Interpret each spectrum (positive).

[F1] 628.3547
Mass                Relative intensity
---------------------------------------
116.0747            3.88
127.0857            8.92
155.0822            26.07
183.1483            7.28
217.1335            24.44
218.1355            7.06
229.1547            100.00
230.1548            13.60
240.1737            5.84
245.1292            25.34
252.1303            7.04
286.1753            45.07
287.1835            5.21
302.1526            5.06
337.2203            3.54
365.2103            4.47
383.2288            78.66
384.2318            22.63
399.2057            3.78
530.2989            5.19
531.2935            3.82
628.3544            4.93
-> Ion formula probably C32H47N6O7+. What was isolated is the M+1 isotope of that ion. Elutes at 217 s.

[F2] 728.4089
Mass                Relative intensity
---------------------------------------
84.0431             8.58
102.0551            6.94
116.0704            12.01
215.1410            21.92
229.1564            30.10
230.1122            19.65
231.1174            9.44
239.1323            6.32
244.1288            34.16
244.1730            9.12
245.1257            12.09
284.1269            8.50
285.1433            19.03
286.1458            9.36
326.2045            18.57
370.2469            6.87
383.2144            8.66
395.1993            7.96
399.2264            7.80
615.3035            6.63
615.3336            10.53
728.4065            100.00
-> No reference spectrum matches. No confident formula. Small ions: 116.0704 C5H10NO2+, 102.0551 C4H8NO2+. Elutes at 217 s.

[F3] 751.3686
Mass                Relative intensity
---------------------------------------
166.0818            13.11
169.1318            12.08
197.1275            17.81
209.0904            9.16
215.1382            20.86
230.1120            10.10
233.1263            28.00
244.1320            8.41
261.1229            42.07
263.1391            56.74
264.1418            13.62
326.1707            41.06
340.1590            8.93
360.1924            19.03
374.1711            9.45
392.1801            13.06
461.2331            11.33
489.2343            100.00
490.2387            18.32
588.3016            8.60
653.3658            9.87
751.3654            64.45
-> Tentatively CC(C)C(NC(=O)C1CCCN1C(=O)C(N)Cc1ccc(O)cc1)C(=O)NC(CCC(=O)O)C(=O)N1CCCC1C(=O)NC(Cc1ccccc1)C(=O)O or a related isomer (C38H50N6O10, [M+H]+). Elutes at 218 s.
Peak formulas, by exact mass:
- m/z 751.3654 C38H51N6O10+ (precursor)
- m/z 653.3658 C34H49N6O7+ loss of C4H2O3
- m/z 263.1391 C14H19N2O3+
- m/z 261.1229 C14H17N2O3+
- m/z 215.1382 C10H19N2O3+
- m/z 197.1275 C10H17N2O2+
- m/z 166.0818 C4H12N3O4+
Possible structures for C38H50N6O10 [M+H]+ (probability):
- CC(C)C(NC(=O)C1CCCN1C(=O)C(N)Cc1ccc(O)cc1)C(=O)NC(CCC(=O)O)C(=O)N1CCCC1C(=O)NC(Cc1ccccc1)C(=O)O (52%)
- CC(C)C(NC(=O)C(N)Cc1ccc(O)cc1)C(=O)N1CCCC1C(=O)NC(CCC(=O)O)C(=O)N1CCCC1C(=O)NC(Cc1ccccc1)C(=O)O (11%)
- something else (37%)

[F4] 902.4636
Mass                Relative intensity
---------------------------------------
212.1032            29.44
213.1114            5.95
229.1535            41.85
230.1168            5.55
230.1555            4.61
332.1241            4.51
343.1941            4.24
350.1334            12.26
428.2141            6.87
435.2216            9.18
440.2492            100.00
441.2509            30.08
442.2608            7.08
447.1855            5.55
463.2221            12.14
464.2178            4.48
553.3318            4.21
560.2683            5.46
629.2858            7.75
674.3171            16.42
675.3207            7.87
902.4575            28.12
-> Tentatively CCC(C)C(NC(=O)C1CCCN1C(=O)C(CC(N)=O)NC(=O)C1CCCN1C(=O)C(NC(=O)C(CC(=O)O)NC(=O)C(CO)NC(=O)C(N)Cc1ccccc1)C(C)CC)C(=O)O or a related isomer (C42H63N9O13, [M+H]+). Likely class: Peptidomimetics. Elutes at 218 s.
Peak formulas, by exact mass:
- m/z 902.4575 C42H64N9O13+ (precursor)
- m/z 212.1032 C9H14N3O3+
Possible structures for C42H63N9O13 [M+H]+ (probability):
- CCC(C)C(NC(=O)C1CCCN1C(=O)C(CC(N)=O)NC(=O)C1CCCN1C(=O)C(NC(=O)C(CC(=O)O)NC(=O)C(CO)NC(=O)C(N)Cc1ccccc1)C(C)CC)C(=O)O (28%)
- something else (72%)

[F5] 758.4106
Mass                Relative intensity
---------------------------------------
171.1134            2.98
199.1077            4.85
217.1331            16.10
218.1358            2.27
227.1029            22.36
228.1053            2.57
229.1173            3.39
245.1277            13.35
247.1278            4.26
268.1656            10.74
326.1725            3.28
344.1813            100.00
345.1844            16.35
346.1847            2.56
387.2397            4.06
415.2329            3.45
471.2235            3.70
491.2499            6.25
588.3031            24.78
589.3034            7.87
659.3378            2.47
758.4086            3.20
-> Ion C37H56N7O10+, likely [M+H]+ of C37H55N7O10; structure open. Elutes at 219 s.
Peak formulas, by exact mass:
- m/z 758.4086 C37H56N7O10+ (precursor)
- m/z 268.1656 C13H22N3O3+
- m/z 245.1277 C14H17N2O2+
- m/z 217.1331 C13H17N2O+
- m/z 199.1077 C9H15N2O3+
Possible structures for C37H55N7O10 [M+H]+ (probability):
- CC(NC(=O)C(N)C(C)C)C(=O)N1CCCC1C(=O)NC(Cc1ccccc1)C(=O)N1CCCC1C(=O)NC(CCC(=O)O)C(=O)NC(C(=O)O)C(C)C (in silico) (22%)
- something else (78%)

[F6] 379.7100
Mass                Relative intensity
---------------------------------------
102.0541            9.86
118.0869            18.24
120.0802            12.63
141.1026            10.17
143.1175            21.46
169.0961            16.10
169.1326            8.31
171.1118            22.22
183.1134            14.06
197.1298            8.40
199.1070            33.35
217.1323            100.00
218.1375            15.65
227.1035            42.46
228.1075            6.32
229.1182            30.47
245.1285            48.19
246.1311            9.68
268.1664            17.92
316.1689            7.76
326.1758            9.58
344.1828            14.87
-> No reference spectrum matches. No confident formula. Small ions: 118.0869 C5H12NO2+, 102.0541 C4H8NO2+. Elutes at 219 s.

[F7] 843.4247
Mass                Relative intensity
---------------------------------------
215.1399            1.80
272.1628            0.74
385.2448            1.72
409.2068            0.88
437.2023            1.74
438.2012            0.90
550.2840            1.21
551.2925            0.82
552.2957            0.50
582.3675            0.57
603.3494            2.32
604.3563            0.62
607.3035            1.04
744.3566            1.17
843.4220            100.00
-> Ion C38H60N8NaO12+, likely [M+Na]+ of C38H60N8O12; structure open. Another ion of the same compound would help confirm this. Elutes at 220 s.

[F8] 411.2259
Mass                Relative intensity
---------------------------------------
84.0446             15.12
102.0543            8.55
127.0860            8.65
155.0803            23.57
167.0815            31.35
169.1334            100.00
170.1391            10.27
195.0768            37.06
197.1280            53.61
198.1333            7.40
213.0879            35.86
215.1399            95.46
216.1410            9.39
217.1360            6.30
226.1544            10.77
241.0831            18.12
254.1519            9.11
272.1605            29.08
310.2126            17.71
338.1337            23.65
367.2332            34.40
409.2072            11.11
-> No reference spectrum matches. No confident formula. Precursor loses CO2 to 367.2332. Small ions: 102.0543 C4H8NO2+. Elutes at 221 s.

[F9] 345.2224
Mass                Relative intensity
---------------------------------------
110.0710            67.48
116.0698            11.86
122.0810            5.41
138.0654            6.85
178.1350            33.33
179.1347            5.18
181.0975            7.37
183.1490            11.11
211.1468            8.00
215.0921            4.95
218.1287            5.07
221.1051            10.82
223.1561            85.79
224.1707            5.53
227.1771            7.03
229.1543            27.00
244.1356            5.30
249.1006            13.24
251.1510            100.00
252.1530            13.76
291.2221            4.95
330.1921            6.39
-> Probably not a sample metabolite as such: magnesium adduct ion, MgC13H34N2O5Na+. Elutes at 221 s.

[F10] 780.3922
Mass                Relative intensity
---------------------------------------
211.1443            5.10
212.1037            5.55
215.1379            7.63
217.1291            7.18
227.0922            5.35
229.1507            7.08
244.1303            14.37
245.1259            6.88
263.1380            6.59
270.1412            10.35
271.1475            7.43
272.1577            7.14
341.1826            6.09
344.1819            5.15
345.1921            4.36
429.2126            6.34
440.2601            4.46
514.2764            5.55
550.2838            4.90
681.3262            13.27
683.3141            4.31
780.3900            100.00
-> Ion C37H55N7NaO10+, likely [M+Na]+ of C37H55N7O10; structure open. Another ion of the same compound would help confirm this. Elutes at 221 s.
Peak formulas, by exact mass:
- m/z 780.3900 C37H55N7NaO10+ (precursor)
- m/z 229.1507 C9H22N2NaO3+

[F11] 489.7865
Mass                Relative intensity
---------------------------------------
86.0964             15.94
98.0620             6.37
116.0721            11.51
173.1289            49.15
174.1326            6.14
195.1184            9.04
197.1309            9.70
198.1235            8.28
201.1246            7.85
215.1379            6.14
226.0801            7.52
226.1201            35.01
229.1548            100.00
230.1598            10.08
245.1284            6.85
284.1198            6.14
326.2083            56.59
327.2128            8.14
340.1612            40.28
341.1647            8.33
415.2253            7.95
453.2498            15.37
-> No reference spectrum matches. No confident formula. Small ions: 116.0721 C5H10NO2+, 86.0964 C5H12N+. Commonly read as 86.0964 (leucine or isoleucine immonium), though other structures fit. Elutes at 221 s.

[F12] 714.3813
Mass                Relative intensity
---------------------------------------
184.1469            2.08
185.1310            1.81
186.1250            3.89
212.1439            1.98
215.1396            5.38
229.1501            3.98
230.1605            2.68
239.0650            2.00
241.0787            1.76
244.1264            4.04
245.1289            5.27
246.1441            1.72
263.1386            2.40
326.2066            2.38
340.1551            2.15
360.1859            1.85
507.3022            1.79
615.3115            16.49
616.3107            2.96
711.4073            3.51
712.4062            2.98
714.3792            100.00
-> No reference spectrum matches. No confident formula. Elutes at 222 s.

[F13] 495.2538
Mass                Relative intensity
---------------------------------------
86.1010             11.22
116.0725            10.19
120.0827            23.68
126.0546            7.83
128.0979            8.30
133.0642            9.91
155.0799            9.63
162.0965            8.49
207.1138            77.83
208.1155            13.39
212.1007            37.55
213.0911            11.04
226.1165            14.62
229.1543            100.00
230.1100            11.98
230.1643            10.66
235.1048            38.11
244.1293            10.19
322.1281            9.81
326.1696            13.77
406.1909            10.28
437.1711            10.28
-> Ion C25H36N4NaO5+, likely [M+Na]+ of C25H36N4O5; structure open. Another ion of the same compound would help confirm this. Elutes at 222 s.
Peak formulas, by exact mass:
- m/z 230.1100 C7H17N3NaO4+
- m/z 126.0546 C6H8NO2+
- m/z 120.0827 C8H10N+
- m/z 116.0725 C5H10NO2+

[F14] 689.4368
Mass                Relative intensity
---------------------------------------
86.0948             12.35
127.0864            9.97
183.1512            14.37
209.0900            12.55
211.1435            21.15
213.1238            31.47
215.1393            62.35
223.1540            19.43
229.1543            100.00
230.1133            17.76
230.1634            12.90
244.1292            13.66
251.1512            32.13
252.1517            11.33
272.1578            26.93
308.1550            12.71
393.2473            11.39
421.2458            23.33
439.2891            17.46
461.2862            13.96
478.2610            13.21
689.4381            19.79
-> Tentatively CC(C)CC(N)C(=O)NC(Cc1cnc[nH]1)C(=O)NC(CC(C)C)C(=O)N1CCCC1C(=O)NC(CC(C)C)C(=O)N1CCCC1C(=O)O or a related isomer (C34H56N8O7, [M+H]+). Elutes at 223 s.
Peak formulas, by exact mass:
- m/z 689.4381 C34H57N8O7+ (precursor)
- m/z 478.2610 C23H36N5O6+
- m/z 308.1550 C10H22N5O6+
- m/z 215.1393 C10H19N2O3+
- m/z 213.1238 C10H17N2O3+
- m/z 183.1512 C10H19N2O+
- m/z 127.0864 C6H11N2O+
- m/z 86.0948 C5H12N+

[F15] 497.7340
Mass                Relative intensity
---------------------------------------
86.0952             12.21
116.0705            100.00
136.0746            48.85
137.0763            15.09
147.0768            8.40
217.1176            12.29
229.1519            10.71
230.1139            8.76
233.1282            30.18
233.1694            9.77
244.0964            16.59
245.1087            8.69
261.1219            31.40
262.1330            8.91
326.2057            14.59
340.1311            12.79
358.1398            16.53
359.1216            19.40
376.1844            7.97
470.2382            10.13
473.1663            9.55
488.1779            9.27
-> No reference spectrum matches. No confident formula. Small ions: 116.0705 C5H10NO2+, 86.0952 C5H12N+. Elutes at 226 s.

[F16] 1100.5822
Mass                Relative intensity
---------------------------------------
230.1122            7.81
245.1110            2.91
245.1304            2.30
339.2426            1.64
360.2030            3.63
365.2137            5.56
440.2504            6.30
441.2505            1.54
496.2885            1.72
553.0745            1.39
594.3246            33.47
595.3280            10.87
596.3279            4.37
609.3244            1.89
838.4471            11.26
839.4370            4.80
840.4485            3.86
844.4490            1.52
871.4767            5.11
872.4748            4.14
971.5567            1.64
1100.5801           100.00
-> Ion C55H78N11O13+, likely [M+H]+ of C55H77N11O13; structure open. Elutes at 228 s.
Possible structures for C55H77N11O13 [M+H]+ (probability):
- CCC(C)C(NC(=O)C1CCCN1C(=O)CNC(=O)C1CCCN1C(=O)C(Cc1ccccc1)NC(=O)C1CCCN1C(=O)C(Cc1ccc(O)cc1)NC(=O)C(N)C(C)C)C(=O)N1CCCC1C(=O)NC(CC(N)=O)C(=O)O (49%)
- something else (51%)

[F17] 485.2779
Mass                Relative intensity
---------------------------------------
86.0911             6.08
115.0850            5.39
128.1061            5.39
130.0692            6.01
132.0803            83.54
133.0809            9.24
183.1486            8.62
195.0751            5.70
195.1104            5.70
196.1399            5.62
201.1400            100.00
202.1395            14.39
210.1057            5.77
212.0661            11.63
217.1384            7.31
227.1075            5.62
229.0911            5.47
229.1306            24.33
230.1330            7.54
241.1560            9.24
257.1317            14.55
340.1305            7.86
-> Ion formula probably C26H37N4O5+. Elutes at 232 s.
Peak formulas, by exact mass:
- m/z 340.1305 C18H18N3O4+
- m/z 257.1317 C20H17+
- m/z 229.1306 C9H17N4O3+
- m/z 229.0911 C8H13N4O4+
- m/z 227.1075 C15H15O2+
- m/z 212.0661 C8H10N3O4+
- m/z 201.1400 C13H17N2+
- m/z 195.0751 C9H11N2O3+
- m/z 183.1486 C10H19N2O+
- m/z 132.0803 C9H10N+
- m/z 128.1061 C7H14NO+
- m/z 115.0850 C5H11N2O+

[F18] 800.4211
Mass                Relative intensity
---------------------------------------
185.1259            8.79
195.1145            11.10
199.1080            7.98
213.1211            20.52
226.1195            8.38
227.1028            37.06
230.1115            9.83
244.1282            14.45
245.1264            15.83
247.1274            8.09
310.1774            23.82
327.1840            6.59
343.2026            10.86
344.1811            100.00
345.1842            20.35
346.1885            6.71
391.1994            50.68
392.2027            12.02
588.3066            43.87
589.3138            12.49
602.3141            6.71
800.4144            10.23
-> Ion C39H58N7O11+, likely [M+H]+ of C39H57N7O11; structure open. Elutes at 233 s.
Peak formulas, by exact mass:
- m/z 800.4144 C39H58N7O11+ (precursor)
- m/z 226.1195 C10H16N3O3+
- m/z 199.1080 C9H15N2O3+
- m/z 195.1145 C10H15N2O2+

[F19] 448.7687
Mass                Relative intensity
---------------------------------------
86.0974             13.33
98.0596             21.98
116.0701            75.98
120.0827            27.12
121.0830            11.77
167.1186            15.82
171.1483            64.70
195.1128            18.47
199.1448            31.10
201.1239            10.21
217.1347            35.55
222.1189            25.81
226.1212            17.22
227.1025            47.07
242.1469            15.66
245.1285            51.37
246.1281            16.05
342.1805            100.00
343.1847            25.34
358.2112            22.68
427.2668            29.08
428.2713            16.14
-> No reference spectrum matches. No confident formula. Small ions: 116.0701 C5H10NO2+, 86.0974 C5H12N+. Elutes at 234 s.

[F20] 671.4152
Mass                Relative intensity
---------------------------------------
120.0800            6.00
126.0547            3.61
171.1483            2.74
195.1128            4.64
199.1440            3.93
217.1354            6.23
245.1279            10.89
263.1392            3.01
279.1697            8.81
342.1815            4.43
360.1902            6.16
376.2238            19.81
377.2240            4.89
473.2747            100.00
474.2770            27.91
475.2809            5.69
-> Tentatively CC(C)CC(NC(=O)C(Cc1ccccc1)NC(=O)C1CCCN1C(=O)C1CCCN1C(=O)C(NC(=O)C(N)C(C)C)C(C)C)C(=O)O or a related isomer (C35H54N6O7, [M+H]+). Elutes at 242 s.
Peak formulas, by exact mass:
- m/z 245.1279 C14H17N2O2+
- m/z 217.1354 C13H17N2O+
- m/z 195.1128 C10H15N2O2+
- m/z 120.0800 C8H10N+
Possible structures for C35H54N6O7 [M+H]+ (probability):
- CC(C)CC(NC(=O)C(Cc1ccccc1)NC(=O)C1CCCN1C(=O)C1CCCN1C(=O)C(NC(=O)C(N)C(C)C)C(C)C)C(=O)O (58%)
- CCC(C)C(NC(=O)C(Cc1ccccc1)NC(=O)C1CCCN1C(=O)C1CCCN1C(=O)C(NC(=O)C(N)C(C)C)C(C)C)C(=O)O (in silico) (5%)
- something else (37%)

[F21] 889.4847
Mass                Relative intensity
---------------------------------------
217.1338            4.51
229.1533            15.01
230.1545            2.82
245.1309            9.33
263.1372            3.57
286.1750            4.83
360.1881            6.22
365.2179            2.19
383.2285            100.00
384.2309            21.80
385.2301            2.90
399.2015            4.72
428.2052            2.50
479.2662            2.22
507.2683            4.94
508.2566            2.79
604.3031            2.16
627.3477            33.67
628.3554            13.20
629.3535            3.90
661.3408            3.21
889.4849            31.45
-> Tentatively CCC(C)C(NC(=O)C1CCCN1C(=O)CNC(=O)C1CCCN1C(=O)C(Cc1ccccc1)NC(=O)C1CCCN1C(=O)C(Cc1ccc(O)cc1)NC(=O)C(N)C(C)C)C(=O)O or a related isomer (C46H64N8O10, [M+H]+). Likely class: Carboxylic acids and derivatives. Elutes at 242 s.
Peak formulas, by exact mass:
- m/z 889.4849 C46H65N8O10+ (precursor)
- m/z 217.1338 C13H17N2O+
Possible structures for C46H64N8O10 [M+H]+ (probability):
- CCC(C)C(NC(=O)C1CCCN1C(=O)CNC(=O)C1CCCN1C(=O)C(Cc1ccccc1)NC(=O)C1CCCN1C(=O)C(Cc1ccc(O)cc1)NC(=O)C(N)C(C)C)C(=O)O (38%)
- something else (62%)

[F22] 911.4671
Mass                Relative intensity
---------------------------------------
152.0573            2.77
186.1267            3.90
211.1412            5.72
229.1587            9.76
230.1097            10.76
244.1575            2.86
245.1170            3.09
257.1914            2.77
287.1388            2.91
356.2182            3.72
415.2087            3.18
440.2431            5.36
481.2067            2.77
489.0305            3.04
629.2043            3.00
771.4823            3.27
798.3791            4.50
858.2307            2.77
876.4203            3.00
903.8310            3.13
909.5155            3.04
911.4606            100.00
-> Tentatively CCC(C)C(NC(=O)C1CCCN1C(=O)CNC(=O)C1CCCN1C(=O)C(Cc1ccccc1)NC(=O)C1CCCN1C(=O)C(Cc1ccc(O)cc1)NC(=O)C(N)C(C)C)C(=O)O or a related isomer (C46H64N8O10, [M+Na]+). Another ion of the same compound would help confirm this. Elutes at 244 s.
Peak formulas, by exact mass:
- m/z 911.4606 C46H64N8NaO10+ (precursor)
- m/z 257.1914 C18H25O+
- m/z 244.1575 C13H18N5+

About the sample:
Instrument: maXis
Sample: treatment: Chenodeoxycholic acid; time: 24 h; setting: bioreactor
Project: Bile Acid Bioreactor Samples
